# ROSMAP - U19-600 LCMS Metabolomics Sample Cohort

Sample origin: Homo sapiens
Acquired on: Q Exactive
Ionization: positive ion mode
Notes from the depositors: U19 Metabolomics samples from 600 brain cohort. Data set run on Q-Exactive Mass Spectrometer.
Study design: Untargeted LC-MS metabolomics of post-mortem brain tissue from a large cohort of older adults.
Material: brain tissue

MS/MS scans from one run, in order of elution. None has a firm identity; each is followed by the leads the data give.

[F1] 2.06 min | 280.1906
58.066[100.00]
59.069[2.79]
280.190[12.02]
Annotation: [M+H]+ of C16H25NO3; best candidate, uncertain: Axomadol, COc1cccc(C2(O)CC(O)CCC2CN(C)C)c1. This scan alone may not settle the call.
Ranked candidates for C16H25NO3 [M+H]+: Axomadol, COc1cccc(C2(O)CC(O)CCC2CN(C)C)c1 (0.67) | something else (0.33)

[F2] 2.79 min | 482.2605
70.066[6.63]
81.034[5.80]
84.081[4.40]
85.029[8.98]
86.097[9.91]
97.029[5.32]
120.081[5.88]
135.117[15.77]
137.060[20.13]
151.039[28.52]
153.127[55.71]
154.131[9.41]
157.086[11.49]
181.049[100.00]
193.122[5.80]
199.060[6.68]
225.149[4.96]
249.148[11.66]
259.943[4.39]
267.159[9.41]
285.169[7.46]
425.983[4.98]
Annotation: Tentative composition C21H40NO11+. This scan alone may not settle the call.

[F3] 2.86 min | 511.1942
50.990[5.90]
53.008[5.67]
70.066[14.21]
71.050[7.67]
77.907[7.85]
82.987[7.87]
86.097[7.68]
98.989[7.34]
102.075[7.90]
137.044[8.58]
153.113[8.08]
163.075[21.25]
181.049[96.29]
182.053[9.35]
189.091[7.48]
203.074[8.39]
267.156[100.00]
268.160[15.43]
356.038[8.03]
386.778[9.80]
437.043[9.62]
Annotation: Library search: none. No formula scored well. Small ions: 153.113 C7H13N4+, 86.097 C5H12N+, 71.050 C4H7O+.

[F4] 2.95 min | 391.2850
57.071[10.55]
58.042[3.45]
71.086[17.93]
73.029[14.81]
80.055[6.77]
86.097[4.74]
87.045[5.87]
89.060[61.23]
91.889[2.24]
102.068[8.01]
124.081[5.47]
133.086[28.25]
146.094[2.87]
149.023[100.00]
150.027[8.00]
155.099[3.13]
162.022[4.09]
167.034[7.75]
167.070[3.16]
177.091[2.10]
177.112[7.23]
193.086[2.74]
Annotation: Tentative composition C24H39O4+. Likely class: Benzene and substituted derivatives.
